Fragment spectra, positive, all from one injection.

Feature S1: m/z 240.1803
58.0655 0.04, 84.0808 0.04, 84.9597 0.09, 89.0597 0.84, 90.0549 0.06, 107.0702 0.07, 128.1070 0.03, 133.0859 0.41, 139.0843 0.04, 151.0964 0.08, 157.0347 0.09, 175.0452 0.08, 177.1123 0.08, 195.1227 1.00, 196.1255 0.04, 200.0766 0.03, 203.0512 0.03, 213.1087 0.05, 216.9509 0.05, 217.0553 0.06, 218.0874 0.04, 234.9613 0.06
Likely 3,6,9,12-Tetraoxatetradecan-1-ol, CCOCCOCCOCCOCCO (C10H22O5, [M+NH4]+). Likely class: Organooxygen compounds. Retention 0.4 min.
Ranked candidates for C10H22O5 [M+NH4]+: 3,6,9,12-Tetraoxatetradecan-1-ol, CCOCCOCCOCCOCCO, p=0.70; not listed, p=0.30
Peaks: 89.0597 C4H9O2+; 107.0702 C4H11O3+ (*OCCOCCO); 151.0964 C6H15O4+ (*OCCOCCOCCO); 177.1123 C8H17O4+ loss of C2H9NO; 195.1227 C8H19O5+ loss of C2H7N

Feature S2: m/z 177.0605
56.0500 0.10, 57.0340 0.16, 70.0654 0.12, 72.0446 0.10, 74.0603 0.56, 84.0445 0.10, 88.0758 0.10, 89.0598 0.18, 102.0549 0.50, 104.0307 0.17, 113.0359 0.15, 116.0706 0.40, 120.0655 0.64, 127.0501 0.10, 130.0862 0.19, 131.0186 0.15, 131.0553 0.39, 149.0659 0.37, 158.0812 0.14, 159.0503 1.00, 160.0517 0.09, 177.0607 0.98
Precursor loses H2O to 159.0503, CO to 149.0659, CH2O2 to 131.0553, C2H6O to 131.0186. Formula: undetermined. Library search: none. Retention 0.4 min.

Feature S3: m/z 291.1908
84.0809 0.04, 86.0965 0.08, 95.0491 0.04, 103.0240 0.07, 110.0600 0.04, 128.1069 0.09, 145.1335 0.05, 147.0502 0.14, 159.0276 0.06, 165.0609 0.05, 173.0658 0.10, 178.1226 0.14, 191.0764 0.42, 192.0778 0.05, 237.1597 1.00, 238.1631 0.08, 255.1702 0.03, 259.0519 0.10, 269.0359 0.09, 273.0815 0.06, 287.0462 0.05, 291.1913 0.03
Precursor loses 3 H2O to 237.1597. By mass alone: 145.1335 C7H17N2O+, 128.1069 C7H14NO+, 86.0965 C5H12N+. Formula: undetermined. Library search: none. Retention 0.4 min.

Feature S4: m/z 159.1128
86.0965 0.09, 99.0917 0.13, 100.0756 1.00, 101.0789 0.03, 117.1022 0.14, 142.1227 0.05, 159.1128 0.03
Likely N-(3-acetamidopropyl)acetamide, CC(=O)NCCCNC(C)=O (C7H14N2O2, [M+H]+). Likely class: Carboxylic acids and derivatives. Retention 0.4 min.
Ranked candidates for C7H14N2O2 [M+H]+: N-(3-acetamidopropyl)acetamide, CC(=O)NCCCNC(C)=O, p=0.71; not listed, p=0.29
Peaks: 86.0965 C5H12N+ loss of C2H3NO2; 99.0917 C5H11N2+ loss of C2H4O2; 100.0756 C5H10NO+ (*CCCNC(C)=O); 117.1022 C5H13N2O+ loss of C2H2O; 159.1128 C7H15N2O2+ precursor

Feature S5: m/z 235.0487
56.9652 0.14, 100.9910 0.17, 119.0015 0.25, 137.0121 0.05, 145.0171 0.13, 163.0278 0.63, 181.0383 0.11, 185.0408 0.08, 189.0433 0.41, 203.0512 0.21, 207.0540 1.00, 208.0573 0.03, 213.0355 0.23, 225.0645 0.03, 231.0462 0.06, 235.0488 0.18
Reads as metal adduct ion. Retention 0.4 min.

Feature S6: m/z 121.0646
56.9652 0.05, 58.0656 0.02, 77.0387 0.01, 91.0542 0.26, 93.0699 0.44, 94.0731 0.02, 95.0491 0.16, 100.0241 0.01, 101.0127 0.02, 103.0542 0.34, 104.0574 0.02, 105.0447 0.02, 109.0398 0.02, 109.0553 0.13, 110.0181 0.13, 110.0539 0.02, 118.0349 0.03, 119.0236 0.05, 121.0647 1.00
The ion is C8H9O+. A better scan would help confirm this. Retention 0.4 min.
Peaks: 91.0542 C7H7+ loss of CH2O; 93.0699 C7H9+ loss of CO; 95.0491 C6H7O+ loss of C2H2; 103.0542 C8H7+ loss of H2O; 121.0647 C8H9O+ precursor

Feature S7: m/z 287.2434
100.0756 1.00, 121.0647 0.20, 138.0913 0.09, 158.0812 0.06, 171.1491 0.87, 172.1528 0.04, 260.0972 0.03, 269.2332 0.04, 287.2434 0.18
Tentatively N1,N12-Diacetylspermine, CC(=O)NCCCNCCCCNCCCNC(C)=O (C14H30N4O2, [M+H]+). Retention 0.4 min.
Ranked candidates for C14H30N4O2 [M+H]+: N1,N12-Diacetylspermine, CC(=O)NCCCNCCCCNCCCNC(C)=O, p=0.64; not listed, p=0.36
Peaks: 100.0756 C5H10NO+; 121.0647 C8H9O+; 138.0913 C8H12NO+; 171.1491 C9H19N2O+; 287.2434 C14H31N4O2+ precursor

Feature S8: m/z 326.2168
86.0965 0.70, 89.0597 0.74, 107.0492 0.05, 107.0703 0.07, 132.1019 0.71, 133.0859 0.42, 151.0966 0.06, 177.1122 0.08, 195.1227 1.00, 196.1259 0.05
Ion formula probably C14H32NO7+. This ion alone may not settle the call. Retention 0.4 min.
Peaks: 86.0965 C5H12N+; 89.0597 C4H9O2+; 107.0492 C7H7O+; 107.0703 C4H11O3+; 132.1019 C6H14NO2+; 151.0966 C6H15O4+; 177.1122 C8H17O4+; 195.1227 C8H19O5+

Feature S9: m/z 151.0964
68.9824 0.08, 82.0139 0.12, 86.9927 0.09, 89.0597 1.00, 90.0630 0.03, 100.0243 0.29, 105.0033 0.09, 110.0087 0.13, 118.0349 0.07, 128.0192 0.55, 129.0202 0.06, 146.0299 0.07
Likely Triethylene glycol, OCCOCCOCCO (C6H14O4, [M+H]+). Some main peaks are unassigned, so the spectrum may be mixed. Retention 0.4 min.

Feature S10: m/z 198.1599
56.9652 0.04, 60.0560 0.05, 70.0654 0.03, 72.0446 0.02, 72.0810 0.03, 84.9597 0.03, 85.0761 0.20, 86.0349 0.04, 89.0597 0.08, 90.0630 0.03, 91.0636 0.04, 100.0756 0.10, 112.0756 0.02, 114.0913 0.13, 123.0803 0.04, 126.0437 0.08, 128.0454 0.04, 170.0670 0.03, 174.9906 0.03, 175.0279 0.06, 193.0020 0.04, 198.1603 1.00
Likely formula C10H19N3O ([M+H]+, ion C10H20N3O+). Retention 0.4 min.
Ranked candidates for C10H19N3O [M+H]+: 1-piperazin-1-ylpiperidine-2-carbaldehyde, O=CC1CCCCN1N1CCNCC1, p=0.14; not listed, p=0.86
Peaks: 70.0654 C4H8N+; 72.0446 C3H6NO+; 72.0810 C4H10N+; 85.0761 C4H9N2+; 100.0756 C5H10NO+ loss of C5H10N2; 112.0756 C6H10NO+ loss of C4H10N2; 114.0913 C6H12NO+ loss of C4H8N2; 123.0803 C8H11O+ loss of C2H9N3; 198.1603 C10H20N3O+ precursor

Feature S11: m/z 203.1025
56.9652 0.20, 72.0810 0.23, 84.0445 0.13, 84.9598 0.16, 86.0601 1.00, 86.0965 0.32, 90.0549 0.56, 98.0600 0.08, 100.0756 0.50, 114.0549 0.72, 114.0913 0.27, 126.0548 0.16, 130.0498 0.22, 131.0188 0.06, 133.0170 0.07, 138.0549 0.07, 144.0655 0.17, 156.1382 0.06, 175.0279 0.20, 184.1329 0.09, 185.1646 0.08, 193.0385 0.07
Likely 2-[[(2S)-2-acetamidopropanoyl]amino]propanoic acid, CC(=O)NC(C)C(=O)NC(C)C(=O)O or a close isomer (C8H14N2O4, [M+H]+). Likely class: Carboxylic acids and derivatives. Retention 0.4 min.
Ranked candidates for C8H14N2O4 [M+H]+: 2-[[(2S)-2-acetamidopropanoyl]amino]propanoic acid, CC(=O)NC(C)C(=O)NC(C)C(=O)O, p=0.79; not listed, p=0.21
Peaks: 72.0810 C4H10N+; 84.0445 C4H6NO+; 86.0601 C4H8NO+; 86.0965 C5H12N+; 90.0549 C3H8NO2+; 98.0600 C5H8NO+; 100.0756 C5H10NO+; 114.0549 C5H8NO2+ loss of C3H7NO2; 114.0913 C6H12NO+ loss of C2H3NO3; 126.0548 C6H8NO2+ loss of C2H7NO2; 130.0498 C5H8NO3+ loss of C3H7NO; 138.0549 C7H8NO2+ loss of CH7NO2; 144.0655 C6H10NO3+ loss of C2H5NO

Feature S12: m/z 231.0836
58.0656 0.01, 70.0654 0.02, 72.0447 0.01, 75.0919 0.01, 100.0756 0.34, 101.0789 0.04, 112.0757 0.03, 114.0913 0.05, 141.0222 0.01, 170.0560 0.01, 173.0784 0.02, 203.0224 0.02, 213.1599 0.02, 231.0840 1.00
Ion formula probably C8H16NaO6+. This ion alone may not settle the call. Retention 0.4 min.

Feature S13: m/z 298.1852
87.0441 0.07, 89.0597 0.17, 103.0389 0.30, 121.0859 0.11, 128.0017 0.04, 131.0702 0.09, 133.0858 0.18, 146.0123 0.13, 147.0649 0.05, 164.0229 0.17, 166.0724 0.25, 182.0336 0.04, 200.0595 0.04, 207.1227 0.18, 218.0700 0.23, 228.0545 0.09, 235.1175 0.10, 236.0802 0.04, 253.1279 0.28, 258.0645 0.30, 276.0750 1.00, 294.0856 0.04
Ion formula probably C12H28NO7+. A better scan would help confirm this. Some main peaks are unassigned, so the spectrum may be mixed. Retention 0.4 min.

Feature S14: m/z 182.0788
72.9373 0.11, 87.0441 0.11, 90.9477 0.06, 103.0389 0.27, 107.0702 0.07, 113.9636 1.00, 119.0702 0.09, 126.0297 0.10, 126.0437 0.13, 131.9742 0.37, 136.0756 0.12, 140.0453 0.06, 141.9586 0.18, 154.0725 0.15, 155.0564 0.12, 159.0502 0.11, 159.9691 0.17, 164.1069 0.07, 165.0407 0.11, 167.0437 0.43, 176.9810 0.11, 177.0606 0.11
The ion is C7H13NNaO3+. This ion alone may not settle the call. Retention 0.4 min.

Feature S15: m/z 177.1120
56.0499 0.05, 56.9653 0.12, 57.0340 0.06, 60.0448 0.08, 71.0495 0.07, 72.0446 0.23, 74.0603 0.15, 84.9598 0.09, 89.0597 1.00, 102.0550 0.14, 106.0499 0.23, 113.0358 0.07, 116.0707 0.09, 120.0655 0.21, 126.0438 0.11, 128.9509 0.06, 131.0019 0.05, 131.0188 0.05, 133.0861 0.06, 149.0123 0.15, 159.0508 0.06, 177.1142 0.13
The ion is C8H17O4+. May be an in-source fragment. Some main peaks are unassigned, so the spectrum may be mixed. Retention 0.4 min.

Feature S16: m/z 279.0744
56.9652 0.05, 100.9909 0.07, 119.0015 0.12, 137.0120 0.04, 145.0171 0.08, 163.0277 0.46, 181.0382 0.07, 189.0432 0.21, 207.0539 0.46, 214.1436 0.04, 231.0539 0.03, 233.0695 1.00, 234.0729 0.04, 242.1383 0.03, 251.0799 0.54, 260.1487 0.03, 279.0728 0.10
Reads as metal adduct ion. Retention 0.5 min.

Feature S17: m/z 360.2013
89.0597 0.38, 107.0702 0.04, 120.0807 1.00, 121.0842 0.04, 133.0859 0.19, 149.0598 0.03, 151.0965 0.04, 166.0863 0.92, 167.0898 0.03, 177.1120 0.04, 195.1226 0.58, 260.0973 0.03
Candidate ion formulas, none certain: C17H30NO7+ (85% of fragment height). Assuming C17H30NO7+: main product ions: 195.1226 C8H19O5+, 177.1120 C8H17O4+, 166.0863 C9H12NO2+, 107.0702 C4H11O3+, 89.0597 C4H9O2+. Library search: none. Retention 0.5 min.

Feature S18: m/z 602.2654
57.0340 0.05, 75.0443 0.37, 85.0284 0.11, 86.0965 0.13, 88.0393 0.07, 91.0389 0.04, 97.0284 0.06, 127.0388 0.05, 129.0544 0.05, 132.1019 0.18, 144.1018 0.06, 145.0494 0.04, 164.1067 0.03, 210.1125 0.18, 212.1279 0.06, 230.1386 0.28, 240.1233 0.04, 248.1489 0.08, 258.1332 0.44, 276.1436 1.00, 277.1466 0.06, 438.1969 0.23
Likely formula C24H43NO16 ([M+H]+, ion C24H44NO16+). Retention 0.5 min.
Peaks: 57.0340 C3H5O+; 75.0443 C3H7O2+; 85.0284 C4H5O2+; 86.0965 C5H12N+; 88.0393 C3H6NO2+; 91.0389 C3H7O3+; 97.0284 C5H5O2+; 127.0388 C6H7O3+; 129.0544 C6H9O3+; 132.1019 C6H14NO2+; 144.1018 C7H14NO2+; 210.1125 C11H16NO3+; 212.1279 C11H18NO3+; 230.1386 C11H20NO4+; 248.1489 C11H22NO5+; 258.1332 C12H20NO5+; 276.1436 C12H22NO6+; 438.1969 C18H32NO11+

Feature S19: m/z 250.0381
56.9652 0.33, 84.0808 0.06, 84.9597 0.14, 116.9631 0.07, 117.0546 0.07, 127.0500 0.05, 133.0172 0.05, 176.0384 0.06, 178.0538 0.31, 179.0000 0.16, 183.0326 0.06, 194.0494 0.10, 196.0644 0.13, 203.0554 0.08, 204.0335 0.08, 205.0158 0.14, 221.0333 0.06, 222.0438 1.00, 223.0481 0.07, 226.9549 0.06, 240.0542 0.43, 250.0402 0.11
Probably not a sample metabolite as such: calcium adduct ion, CaC10H12NO4+. Retention 0.5 min.

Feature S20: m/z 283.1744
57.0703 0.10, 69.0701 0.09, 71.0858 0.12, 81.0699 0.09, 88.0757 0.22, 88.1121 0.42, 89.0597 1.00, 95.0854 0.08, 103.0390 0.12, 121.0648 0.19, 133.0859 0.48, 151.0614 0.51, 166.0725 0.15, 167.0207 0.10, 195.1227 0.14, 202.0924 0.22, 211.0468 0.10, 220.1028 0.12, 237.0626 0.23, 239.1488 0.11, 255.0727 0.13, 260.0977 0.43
Tentatively Hexaethylene glycol, OCCOCCOCCOCCOCCOCCO (C12H26O7, [M+H]+). Retention 0.5 min.

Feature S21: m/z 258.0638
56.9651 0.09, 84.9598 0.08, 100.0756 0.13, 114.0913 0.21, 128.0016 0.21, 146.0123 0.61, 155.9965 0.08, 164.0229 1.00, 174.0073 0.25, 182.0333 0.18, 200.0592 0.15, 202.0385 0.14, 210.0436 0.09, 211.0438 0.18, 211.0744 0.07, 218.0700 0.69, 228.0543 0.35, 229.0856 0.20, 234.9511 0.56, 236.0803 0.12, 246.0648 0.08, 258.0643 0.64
Probably not a sample metabolite as such: calcium adduct ion, CaC9H16NO5+. Retention 0.5 min.

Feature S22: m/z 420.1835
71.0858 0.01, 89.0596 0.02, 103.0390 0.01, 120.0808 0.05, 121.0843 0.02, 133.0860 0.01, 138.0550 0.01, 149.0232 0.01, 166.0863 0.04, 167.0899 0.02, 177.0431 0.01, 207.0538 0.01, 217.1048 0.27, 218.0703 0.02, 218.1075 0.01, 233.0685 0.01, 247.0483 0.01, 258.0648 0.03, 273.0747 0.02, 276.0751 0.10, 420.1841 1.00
Ion formula probably C16H31NNaO10+. This ion alone may not settle the call. Retention 0.5 min.
Peaks: 89.0596 C4H9O2+; 103.0390 C4H7O3+; 120.0808 C8H10N+; 138.0550 C7H8NO2+; 166.0863 C9H12NO2+; 217.1048 C8H18NaO5+; 420.1841 C16H31NNaO10+ precursor

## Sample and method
Source: Homo sapiens
Instrument: Q Exactive
Study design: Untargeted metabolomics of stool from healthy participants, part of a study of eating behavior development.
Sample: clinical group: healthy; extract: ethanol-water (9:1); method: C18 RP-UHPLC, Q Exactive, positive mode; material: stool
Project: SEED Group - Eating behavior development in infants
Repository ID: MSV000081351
